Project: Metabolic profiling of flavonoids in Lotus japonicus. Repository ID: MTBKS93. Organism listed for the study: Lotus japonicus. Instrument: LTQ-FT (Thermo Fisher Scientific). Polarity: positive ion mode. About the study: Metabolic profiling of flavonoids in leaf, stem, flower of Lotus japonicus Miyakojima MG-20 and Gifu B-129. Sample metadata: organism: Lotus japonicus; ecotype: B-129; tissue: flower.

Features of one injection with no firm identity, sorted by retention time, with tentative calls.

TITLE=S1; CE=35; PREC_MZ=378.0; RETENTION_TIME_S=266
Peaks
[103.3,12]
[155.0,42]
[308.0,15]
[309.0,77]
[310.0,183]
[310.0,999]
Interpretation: Ion formula probably C15H17Cl3N3O2+. What was isolated is the M+2 isotope of that ion.

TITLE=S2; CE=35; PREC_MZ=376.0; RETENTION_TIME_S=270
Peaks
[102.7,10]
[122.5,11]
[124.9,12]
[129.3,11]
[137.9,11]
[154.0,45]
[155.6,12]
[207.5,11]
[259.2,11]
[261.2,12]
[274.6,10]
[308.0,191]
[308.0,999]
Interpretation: Best structure, with high confidence: Prochloraz, CCCN(CCOc1c(Cl)cc(Cl)cc1Cl)C(=O)n1ccnc1 (C15H16Cl3N3O2, [M+H]+). This scan alone may not settle the call. (p = 0.90).
Structure candidates for C15H16Cl3N3O2 [M+H]+, most likely first: Prochloraz, CCCN(CCOc1c(Cl)cc(Cl)cc1Cl)C(=O)n1ccnc1 (90%); something else (10%)

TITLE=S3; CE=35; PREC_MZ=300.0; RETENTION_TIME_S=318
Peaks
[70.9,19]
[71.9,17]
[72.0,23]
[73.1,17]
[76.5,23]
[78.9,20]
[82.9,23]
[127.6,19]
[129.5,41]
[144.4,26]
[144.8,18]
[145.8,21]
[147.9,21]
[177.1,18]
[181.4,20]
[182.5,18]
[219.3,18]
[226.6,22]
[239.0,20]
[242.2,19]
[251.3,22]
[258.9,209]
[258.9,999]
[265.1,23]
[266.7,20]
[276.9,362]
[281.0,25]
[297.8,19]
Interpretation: Probably not a sample metabolite as such: salt cluster ion, C6H10NO5Na2K2+. This scan alone may not settle the call. (p = 0.93)

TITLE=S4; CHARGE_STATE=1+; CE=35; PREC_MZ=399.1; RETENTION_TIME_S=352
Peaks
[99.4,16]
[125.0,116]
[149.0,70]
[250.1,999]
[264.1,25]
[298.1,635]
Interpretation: Tentatively S-adenosyl-L-methionine, C[S+](CCC(N)C(=O)O)CC1OC(n2cnc3c(N)ncnc32)C(O)C1O (C15H23N6O5S, [M]+). Class: 5'-deoxyribonucleosides. This scan alone may not settle the call. (p = 0.64).
Structure candidates for C15H23N6O5S [M]+, most likely first: S-adenosyl-L-methionine, C[S+](CCC(N)C(=O)O)CC1OC(n2cnc3c(N)ncnc32)C(O)C1O (64%); C[S+](CCC(N)C(=O)O)C(O)C1OC(n2cnc3c(N)ncnc32)CC1O (4%); something else (32%)

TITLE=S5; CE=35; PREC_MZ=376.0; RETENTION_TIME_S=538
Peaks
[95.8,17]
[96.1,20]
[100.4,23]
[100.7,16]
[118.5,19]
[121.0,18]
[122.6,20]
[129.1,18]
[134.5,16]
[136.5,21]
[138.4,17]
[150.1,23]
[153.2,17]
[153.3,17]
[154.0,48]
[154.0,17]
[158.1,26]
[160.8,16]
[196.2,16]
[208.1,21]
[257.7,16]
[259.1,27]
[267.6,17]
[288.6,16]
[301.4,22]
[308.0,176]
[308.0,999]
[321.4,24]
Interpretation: [M+H]+ of C15H16Cl3N3O2, probably Prochloraz, CCCN(CCOc1c(Cl)cc(Cl)cc1Cl)C(=O)n1ccnc1. This scan alone may not settle the call. (p = 0.88).
Structure candidates for C15H16Cl3N3O2 [M+H]+, most likely first: Prochloraz, CCCN(CCOc1c(Cl)cc(Cl)cc1Cl)C(=O)n1ccnc1 (88%); something else (12%)

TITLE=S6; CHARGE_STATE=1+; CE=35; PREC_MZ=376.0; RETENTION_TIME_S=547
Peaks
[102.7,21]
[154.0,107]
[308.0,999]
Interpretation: [M+H]+ of C15H16Cl3N3O2, probably Prochloraz, CCCN(CCOc1c(Cl)cc(Cl)cc1Cl)C(=O)n1ccnc1. Class: Phenol ethers. This scan alone may not settle the call. (p = 0.88).
Structure candidates for C15H16Cl3N3O2 [M+H]+, most likely first: Prochloraz, CCCN(CCOc1c(Cl)cc(Cl)cc1Cl)C(=O)n1ccnc1 (88%); something else (12%)

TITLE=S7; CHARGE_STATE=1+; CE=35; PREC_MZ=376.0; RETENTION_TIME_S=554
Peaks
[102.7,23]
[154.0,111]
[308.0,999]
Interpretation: [M+H]+ of C15H16Cl3N3O2, probably Prochloraz, CCCN(CCOc1c(Cl)cc(Cl)cc1Cl)C(=O)n1ccnc1. Class: Phenol ethers. This scan alone may not settle the call. (p = 0.88).
Structure candidates for C15H16Cl3N3O2 [M+H]+, most likely first: Prochloraz, CCCN(CCOc1c(Cl)cc(Cl)cc1Cl)C(=O)n1ccnc1 (88%); something else (12%)

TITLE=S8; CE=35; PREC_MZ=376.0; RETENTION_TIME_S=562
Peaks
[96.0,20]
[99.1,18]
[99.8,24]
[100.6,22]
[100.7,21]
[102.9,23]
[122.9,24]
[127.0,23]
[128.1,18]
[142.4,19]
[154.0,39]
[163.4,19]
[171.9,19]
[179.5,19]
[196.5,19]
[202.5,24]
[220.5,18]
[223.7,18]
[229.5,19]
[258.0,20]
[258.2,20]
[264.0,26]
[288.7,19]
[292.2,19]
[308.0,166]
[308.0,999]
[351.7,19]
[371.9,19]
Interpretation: [M+H]+ of C15H16Cl3N3O2, probably Prochloraz, CCCN(CCOc1c(Cl)cc(Cl)cc1Cl)C(=O)n1ccnc1. Class: Phenol ethers. This scan alone may not settle the call. (p = 0.88).
Structure candidates for C15H16Cl3N3O2 [M+H]+, most likely first: Prochloraz, CCCN(CCOc1c(Cl)cc(Cl)cc1Cl)C(=O)n1ccnc1 (88%); something else (12%)
